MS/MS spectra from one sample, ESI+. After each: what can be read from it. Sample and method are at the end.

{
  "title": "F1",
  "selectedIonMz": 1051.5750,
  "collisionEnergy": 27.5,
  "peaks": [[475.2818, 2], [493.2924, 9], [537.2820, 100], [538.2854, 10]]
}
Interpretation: Tentative composition C60H84NaO14+. Some main peaks are unassigned, so the spectrum may be mixed.

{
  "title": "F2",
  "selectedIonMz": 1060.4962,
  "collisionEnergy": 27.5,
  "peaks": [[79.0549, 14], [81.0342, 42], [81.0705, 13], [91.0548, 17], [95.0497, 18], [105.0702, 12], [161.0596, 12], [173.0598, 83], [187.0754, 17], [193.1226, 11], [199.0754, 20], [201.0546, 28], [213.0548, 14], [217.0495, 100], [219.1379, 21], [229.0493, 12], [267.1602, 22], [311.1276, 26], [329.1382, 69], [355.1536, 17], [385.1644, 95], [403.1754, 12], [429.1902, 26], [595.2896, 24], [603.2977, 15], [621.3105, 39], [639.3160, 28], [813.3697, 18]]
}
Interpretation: By mass alone: 105.0702 C8H9+, 95.0497 C6H7O+, 91.0548 C7H7+, 81.0705 C6H9+. Commonly read as 91.0548 (benzyl or tropylium), though other structures fit.

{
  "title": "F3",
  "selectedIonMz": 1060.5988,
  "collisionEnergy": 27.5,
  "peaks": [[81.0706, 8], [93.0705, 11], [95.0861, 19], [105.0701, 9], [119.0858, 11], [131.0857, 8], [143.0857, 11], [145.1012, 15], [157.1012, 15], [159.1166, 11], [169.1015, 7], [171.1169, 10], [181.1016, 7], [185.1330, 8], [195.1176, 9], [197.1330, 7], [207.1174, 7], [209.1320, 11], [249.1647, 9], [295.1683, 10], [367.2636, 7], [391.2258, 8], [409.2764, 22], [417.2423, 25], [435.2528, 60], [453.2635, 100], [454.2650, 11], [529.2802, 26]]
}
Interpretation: By mass alone: 171.1169 C13H15+, 169.1015 C13H13+, 157.1012 C12H13+, 145.1012 C11H13+, 143.0857 C11H11+, 131.0857 C10H11+, 119.0858 C9H11+, 105.0701 C8H9+, 95.0861 C7H11+, 93.0705 C7H9+.

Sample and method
Species named by the depositors: Schisandra chinensis
Mass spectrometer: Q Exactive
Data set: Reference metabolome of Schisandra chinensis, several tissues, redundant spectra removed
